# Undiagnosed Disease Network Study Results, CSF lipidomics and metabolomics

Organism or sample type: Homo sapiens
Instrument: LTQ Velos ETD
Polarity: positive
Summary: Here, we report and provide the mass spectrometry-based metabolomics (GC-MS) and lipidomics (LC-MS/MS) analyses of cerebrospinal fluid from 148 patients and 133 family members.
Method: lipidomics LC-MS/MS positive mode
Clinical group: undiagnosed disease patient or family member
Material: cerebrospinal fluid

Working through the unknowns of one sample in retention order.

{"spectrum": "S1", "prec_mz": 565.5179, "charge_state": "1+", "rt_seconds": 1420, "peakList": [[95.0852,30,"C7H11+"],[97.1009,12,"C7H13+"],[109.1009,23,"C8H13+"],[111.1166,5,"C8H15+"],[123.1167,15,"C9H15+"],[125.1324,2,"C9H17+"],[137.1323,7,"C10H17+"],[151.1481,3,"C11H19+"],[165.1638,2,"C12H21+"],[221.2260,1,"C16H29+"],[225.2210,4,"C15H29O+"],[235.2414,2,"C17H31+"],[239.2367,8,"C16H31O+"],[253.2521,6,"C17H33O+"],[267.2683,3,"C18H35O+"],[281.2952,1],[282.2787,4],[299.3055,2],[309.3253,1],[310.3101,4],[327.3360,2],[565.5184,100,"precursor"]]}
Result: Tentative composition C36H69O4+.

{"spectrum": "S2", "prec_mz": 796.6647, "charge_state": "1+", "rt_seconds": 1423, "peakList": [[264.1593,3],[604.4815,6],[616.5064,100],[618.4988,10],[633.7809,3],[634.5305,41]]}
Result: Ion formula C47H90NO8+; adduct and structure open. This scan alone may not settle the call. Some main peaks are unassigned, so the spectrum may be mixed.

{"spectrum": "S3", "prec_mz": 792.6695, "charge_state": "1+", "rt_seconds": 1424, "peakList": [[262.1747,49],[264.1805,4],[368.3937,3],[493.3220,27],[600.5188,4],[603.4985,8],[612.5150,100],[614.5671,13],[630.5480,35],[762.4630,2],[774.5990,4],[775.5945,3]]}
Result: Ion formula C48H90NO7+; adduct and structure open. This scan alone may not settle the call.

{"spectrum": "S4", "prec_mz": 593.5967, "charge_state": "1+", "rt_seconds": 1431, "peakList": [[309.3266,26,"C20H41N2+"],[310.3101,100,"C20H40NO+"],[327.3368,46,"C20H43N2O+"],[593.5986,2,"precursor"]]}
Result: [M+H]+ of C38H76N2O2; probably CCCCCCCCCCCCCCCCCC(=O)NCCNC(=O)CCCCCCCCCCCCCCCCC or a near isomer. Class: Fatty Acyls. (p = 0.75).
Chance of each structure for C38H76N2O2 [M+H]+: CCCCCCCCCCCCCCCCCC(=O)NCCNC(=O)CCCCCCCCCCCCCCCCC (0.75); not listed (0.25)

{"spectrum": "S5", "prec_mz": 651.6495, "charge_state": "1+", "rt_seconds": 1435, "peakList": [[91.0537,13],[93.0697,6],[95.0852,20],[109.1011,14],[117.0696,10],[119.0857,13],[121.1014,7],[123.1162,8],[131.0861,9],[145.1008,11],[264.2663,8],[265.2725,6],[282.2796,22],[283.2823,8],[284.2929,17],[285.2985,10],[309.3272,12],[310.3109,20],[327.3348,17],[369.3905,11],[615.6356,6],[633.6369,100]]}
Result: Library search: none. Formula: undetermined. Low-mass fragments fit 145.1008 C11H13+, 131.0861 C10H11+, 123.1162 C9H15+, 121.1014 C9H13+, 119.0857 C9H11+, 117.0696 C9H9+, 109.1011 C8H13+, 95.0852 C7H11+, 93.0697 C7H9+, 91.0537 C7H7+.

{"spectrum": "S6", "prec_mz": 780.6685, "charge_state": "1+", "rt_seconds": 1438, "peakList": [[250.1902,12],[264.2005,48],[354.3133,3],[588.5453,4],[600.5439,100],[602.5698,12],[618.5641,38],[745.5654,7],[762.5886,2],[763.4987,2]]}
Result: Ion formula C47H90NO7+; adduct and structure open. This scan alone may not settle the call.

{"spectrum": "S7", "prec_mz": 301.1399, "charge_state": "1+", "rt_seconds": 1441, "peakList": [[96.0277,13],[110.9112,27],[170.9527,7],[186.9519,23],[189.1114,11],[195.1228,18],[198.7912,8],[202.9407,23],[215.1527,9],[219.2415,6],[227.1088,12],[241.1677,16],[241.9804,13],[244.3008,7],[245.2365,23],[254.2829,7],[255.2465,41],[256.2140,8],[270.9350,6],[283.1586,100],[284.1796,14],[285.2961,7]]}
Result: Tentative composition C16H22NaO4+. This scan alone may not settle the call.

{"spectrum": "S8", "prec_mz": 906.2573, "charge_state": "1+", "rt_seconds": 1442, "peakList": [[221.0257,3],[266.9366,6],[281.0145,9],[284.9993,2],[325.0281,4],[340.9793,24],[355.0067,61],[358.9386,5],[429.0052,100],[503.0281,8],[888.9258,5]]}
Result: Likely siloxane background ion. This scan alone may not settle the call. (p = 0.93)

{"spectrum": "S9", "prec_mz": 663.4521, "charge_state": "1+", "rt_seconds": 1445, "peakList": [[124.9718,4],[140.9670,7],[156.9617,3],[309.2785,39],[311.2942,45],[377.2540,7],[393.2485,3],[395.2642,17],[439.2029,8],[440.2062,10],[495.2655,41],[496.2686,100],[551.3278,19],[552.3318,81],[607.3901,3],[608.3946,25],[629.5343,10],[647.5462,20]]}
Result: Tentative composition C42H64O4P+.

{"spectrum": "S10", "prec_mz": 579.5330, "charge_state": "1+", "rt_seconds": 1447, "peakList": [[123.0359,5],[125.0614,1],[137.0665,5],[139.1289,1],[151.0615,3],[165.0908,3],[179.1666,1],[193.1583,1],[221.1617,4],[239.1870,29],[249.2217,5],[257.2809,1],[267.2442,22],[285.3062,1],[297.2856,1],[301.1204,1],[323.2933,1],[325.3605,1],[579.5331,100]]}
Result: Ion formula C37H71O4+; adduct and structure open. This scan alone may not settle the call.

{"spectrum": "S11", "prec_mz": 810.6799, "charge_state": "1+", "rt_seconds": 1448, "peakList": [[264.2114,4],[384.3513,2],[618.5919,6],[630.5819,100,"C41H76NO3+"],[632.5643,11],[648.5773,45,"C37H78NO7+"]]}
Result: Tentatively the lipid HexCer 42:1;O3 (C48H93NO9, [M+H-H2O]+). (p = 0.56)

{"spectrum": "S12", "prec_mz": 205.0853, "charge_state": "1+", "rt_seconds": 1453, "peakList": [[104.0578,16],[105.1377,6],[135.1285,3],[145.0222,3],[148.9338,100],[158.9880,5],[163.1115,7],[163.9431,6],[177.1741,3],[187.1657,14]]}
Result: Tentative composition C12H13O3+. This scan alone may not settle the call. Some main peaks are unassigned, so the spectrum may be mixed.

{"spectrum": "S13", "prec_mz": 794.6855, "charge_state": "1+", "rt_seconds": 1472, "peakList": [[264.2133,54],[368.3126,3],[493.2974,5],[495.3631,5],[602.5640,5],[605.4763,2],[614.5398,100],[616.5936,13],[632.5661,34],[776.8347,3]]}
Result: Ion formula C48H92NO7+; adduct and structure open. This scan alone may not settle the call.

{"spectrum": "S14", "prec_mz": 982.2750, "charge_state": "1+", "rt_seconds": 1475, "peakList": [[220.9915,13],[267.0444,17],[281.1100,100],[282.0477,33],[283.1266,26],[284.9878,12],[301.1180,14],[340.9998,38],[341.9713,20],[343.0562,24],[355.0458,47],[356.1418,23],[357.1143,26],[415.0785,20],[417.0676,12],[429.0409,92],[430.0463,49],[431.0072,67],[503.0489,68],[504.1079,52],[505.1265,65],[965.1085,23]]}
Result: Likely siloxane background ion. This scan alone may not settle the call. (p = 0.93)

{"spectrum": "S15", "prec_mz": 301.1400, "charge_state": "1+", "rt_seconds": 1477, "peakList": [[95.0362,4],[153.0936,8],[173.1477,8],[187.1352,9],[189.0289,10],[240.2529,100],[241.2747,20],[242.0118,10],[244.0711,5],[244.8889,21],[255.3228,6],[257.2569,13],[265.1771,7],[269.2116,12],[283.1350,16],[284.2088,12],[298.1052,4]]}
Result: Tentative composition C16H22NaO4+. Another ion of the same compound would help confirm this.

{"spectrum": "S16", "prec_mz": 593.5488, "charge_state": "1+", "rt_seconds": 1478, "peakList": [[95.0852,28,"C7H11+"],[97.1009,15,"C7H13+"],[99.0799,1],[99.1164,1],[109.1010,22,"C8H13+"],[111.1166,8,"C8H15+"],[123.1167,13,"C9H15+"],[125.1325,2,"C9H17+"],[133.0856,1],[137.1324,7,"C10H17+"],[151.1483,3,"C11H19+"],[165.1639,2,"C12H21+"],[179.1794,1,"C13H23+"],[193.1946,1],[235.2419,2,"C17H31+"],[249.2570,2,"C18H33+"],[253.2523,9,"C17H33O+"],[267.2679,7,"C18H35O+"],[309.3260,2],[310.3100,10],[327.3368,4],[593.5500,100,"precursor"]]}
Result: Tentative composition C38H73O4+.

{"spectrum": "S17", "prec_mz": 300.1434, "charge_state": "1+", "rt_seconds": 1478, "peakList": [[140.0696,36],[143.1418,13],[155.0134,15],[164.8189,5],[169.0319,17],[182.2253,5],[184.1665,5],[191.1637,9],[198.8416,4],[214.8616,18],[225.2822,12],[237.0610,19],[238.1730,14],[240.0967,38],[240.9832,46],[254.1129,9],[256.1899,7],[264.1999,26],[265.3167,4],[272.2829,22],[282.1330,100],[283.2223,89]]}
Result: Tentative composition C14H22NO6+.

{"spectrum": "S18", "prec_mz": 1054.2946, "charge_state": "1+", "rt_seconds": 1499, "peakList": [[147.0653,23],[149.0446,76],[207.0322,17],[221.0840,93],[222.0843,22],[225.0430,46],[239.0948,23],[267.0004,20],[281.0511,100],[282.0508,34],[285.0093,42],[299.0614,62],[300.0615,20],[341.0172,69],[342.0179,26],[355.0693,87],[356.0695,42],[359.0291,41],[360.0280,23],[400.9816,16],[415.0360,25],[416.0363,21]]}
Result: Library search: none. Formula: undetermined.

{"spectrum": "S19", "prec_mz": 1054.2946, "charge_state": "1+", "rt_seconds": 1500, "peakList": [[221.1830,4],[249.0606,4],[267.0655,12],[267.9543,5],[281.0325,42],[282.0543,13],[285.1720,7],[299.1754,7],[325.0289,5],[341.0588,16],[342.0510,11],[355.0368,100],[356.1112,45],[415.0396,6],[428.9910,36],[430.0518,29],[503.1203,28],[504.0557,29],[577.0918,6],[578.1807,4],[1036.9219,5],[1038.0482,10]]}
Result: Likely siloxane background ion. This scan alone may not settle the call. (p = 0.93)

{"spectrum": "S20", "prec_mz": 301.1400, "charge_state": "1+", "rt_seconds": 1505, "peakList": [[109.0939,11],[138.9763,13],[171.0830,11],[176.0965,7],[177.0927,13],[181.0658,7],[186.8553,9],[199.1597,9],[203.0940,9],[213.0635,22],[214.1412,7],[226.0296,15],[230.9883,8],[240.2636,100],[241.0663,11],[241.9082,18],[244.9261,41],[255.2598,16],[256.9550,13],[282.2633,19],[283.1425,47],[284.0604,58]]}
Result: Tentative composition C16H22NaO4+. Another ion of the same compound would help confirm this.

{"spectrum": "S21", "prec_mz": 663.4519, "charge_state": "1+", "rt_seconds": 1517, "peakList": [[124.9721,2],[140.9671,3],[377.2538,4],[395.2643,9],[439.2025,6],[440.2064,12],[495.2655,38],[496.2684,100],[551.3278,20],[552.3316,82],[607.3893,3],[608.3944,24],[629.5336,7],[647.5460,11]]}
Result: [M+H]+ of C42H63O4P; best candidate, uncertain: Tris(2,4-di-tert-butylphenyl)phosphate, CC(C)(C)c1ccc(OP(=O)(Oc2ccc(C(C)(C)C)cc2C(C)(C)C)Oc2ccc(C(C)(C)C)cc2C(C)(C)C)c(C(C)(C)C)c1.

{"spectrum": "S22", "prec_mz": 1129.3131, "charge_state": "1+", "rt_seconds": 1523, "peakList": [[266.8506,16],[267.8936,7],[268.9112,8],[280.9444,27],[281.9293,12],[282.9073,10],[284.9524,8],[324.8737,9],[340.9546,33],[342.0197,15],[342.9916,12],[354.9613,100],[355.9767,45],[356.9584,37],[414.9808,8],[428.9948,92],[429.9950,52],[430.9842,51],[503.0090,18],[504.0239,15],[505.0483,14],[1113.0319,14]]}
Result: Likely siloxane background ion. This scan alone may not settle the call. (p = 0.93)
